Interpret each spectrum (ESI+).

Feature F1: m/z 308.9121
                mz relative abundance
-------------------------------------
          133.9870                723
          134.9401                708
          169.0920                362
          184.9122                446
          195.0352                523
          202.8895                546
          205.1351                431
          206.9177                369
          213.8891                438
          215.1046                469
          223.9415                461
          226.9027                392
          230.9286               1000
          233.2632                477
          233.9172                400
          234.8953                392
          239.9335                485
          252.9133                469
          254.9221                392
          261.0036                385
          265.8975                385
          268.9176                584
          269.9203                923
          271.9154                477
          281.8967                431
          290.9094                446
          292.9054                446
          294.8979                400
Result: Reads as inorganic or metal-containing ion. Estimated probability 0.65. Retention time: 1.5 min.

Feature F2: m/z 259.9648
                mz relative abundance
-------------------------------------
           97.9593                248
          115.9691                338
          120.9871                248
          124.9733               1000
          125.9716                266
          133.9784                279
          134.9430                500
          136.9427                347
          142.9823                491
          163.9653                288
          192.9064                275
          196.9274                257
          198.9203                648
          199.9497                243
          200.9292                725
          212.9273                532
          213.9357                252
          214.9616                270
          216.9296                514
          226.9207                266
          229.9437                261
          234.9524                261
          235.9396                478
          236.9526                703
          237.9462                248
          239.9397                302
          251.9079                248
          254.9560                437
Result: Reads as inorganic or metal-containing ion. Estimated probability 0.65. Retention time: 1.3 min.

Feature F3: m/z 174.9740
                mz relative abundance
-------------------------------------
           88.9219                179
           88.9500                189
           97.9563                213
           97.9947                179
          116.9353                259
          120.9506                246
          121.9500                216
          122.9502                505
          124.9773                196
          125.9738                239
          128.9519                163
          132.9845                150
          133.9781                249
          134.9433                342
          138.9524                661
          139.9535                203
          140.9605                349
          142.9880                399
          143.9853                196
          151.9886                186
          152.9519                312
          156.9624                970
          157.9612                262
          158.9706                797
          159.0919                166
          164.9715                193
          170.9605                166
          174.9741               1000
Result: Reads as inorganic or metal-containing ion. Estimated probability 0.65. Retention time: 1.3 min.

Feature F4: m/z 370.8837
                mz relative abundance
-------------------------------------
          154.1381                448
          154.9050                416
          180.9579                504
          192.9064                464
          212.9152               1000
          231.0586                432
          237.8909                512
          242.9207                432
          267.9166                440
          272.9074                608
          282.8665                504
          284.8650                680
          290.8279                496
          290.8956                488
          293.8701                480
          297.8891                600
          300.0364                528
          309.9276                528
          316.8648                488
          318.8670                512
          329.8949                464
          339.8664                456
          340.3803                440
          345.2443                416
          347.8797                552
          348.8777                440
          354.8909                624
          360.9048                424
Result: Reads as inorganic or metal-containing ion. Estimated probability 0.65. Retention time: 1.5 min.

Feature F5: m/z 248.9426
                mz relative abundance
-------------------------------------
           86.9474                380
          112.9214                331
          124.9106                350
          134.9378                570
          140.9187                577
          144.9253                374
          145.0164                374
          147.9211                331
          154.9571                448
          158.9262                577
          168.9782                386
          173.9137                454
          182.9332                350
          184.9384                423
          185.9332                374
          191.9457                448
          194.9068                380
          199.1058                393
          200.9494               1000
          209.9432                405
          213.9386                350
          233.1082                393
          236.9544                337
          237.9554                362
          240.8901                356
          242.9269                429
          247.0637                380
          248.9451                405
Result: Reads as inorganic or metal-containing ion. Estimated probability 0.65. Retention time: 1.4 min.

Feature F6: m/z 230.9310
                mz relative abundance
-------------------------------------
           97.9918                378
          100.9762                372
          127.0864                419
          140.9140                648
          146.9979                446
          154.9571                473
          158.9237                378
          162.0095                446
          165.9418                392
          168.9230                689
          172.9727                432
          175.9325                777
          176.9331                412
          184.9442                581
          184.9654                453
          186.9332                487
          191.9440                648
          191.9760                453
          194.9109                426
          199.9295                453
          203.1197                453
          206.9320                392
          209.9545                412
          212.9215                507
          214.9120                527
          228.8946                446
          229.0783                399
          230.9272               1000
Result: Reads as inorganic or metal-containing ion. Estimated probability 0.65. Retention time: 1.5 min.

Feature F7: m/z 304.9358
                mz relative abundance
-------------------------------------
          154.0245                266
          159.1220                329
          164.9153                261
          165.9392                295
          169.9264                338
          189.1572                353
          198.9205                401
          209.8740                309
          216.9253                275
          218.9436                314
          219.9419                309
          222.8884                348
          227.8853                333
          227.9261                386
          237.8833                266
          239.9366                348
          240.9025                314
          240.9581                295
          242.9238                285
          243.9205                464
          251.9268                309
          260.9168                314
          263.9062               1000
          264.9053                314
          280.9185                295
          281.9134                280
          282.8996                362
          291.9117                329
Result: Reads as inorganic or metal-containing ion. Estimated probability 0.65. Retention time: 1.4 min.

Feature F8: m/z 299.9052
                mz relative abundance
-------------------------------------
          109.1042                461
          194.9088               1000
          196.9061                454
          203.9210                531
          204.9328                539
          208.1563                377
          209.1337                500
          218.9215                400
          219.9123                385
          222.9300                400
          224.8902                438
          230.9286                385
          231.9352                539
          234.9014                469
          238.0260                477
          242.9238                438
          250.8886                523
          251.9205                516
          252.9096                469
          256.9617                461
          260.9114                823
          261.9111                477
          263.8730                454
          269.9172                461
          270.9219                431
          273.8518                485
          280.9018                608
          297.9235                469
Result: Reads as inorganic or metal-containing ion. Estimated probability 0.65. Retention time: 1.4 min.

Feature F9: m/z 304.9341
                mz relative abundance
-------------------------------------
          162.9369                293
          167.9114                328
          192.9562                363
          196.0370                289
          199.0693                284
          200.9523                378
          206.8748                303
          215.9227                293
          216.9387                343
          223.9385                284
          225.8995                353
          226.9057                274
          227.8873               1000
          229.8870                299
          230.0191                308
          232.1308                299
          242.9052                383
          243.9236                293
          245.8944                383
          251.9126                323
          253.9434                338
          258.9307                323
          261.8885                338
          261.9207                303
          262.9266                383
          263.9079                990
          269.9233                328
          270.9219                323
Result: Reads as inorganic or metal-containing ion. Estimated probability 0.65. Retention time: 1.4 min.

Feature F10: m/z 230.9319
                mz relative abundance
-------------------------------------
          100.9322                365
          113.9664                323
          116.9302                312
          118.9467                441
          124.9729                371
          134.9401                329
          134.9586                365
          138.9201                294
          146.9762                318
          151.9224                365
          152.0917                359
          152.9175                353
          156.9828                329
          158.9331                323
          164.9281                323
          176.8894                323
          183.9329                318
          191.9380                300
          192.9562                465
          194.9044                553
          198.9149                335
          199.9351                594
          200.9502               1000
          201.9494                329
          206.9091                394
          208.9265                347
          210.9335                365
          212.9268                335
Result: Reads as inorganic or metal-containing ion. Estimated probability 0.65. Retention time: 1.3 min.

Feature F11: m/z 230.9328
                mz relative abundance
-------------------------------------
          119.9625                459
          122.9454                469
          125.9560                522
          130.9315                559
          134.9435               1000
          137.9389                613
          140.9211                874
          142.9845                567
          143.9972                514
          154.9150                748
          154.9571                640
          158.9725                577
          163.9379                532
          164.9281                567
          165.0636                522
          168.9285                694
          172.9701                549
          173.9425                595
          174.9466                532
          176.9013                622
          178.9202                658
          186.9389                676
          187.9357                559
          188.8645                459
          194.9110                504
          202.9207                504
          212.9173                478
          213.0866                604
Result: Best ion formula, uncertain: C5H5NaO3PS2+. Much of the strong signal is not assigned to this ion. Retention time: 1.5 min.

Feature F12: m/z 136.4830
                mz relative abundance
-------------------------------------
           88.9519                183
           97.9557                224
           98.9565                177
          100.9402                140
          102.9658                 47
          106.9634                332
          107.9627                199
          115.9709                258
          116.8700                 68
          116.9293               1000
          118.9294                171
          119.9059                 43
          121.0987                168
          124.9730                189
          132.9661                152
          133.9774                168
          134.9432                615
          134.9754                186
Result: Reads as inorganic or metal-containing ion. Estimated probability 0.80. Retention time: 1.4 min.

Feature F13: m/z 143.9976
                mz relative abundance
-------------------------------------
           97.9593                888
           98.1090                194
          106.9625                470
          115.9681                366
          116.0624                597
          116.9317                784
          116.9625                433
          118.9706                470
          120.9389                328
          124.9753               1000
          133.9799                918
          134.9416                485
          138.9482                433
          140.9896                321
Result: Reads as inorganic or metal-containing ion. Estimated probability 0.80. Retention time: 1.6 min.

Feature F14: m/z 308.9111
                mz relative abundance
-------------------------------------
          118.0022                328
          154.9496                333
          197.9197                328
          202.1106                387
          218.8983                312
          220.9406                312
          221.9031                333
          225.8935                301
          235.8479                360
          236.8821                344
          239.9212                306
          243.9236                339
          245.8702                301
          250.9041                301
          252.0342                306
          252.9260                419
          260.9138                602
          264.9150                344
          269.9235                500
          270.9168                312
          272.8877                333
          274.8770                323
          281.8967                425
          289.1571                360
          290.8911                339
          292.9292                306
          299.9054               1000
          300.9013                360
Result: Reads as inorganic or metal-containing ion. Estimated probability 0.65. Retention time: 1.4 min.

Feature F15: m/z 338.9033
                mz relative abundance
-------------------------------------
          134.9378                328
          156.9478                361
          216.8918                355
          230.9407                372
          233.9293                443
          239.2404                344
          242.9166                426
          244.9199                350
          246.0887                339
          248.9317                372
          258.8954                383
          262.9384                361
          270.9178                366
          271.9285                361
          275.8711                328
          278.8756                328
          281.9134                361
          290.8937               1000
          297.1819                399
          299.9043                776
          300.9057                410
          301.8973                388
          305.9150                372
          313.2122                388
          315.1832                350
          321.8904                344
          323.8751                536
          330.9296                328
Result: Reads as inorganic or metal-containing ion. Estimated probability 0.65. Retention time: 1.5 min.

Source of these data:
Source: Homo sapiens
Instrument: maXis
Preparation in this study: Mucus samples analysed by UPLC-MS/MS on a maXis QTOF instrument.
Material: lung mucus (sputum)
Study: CF sinusitis samples
MassIVE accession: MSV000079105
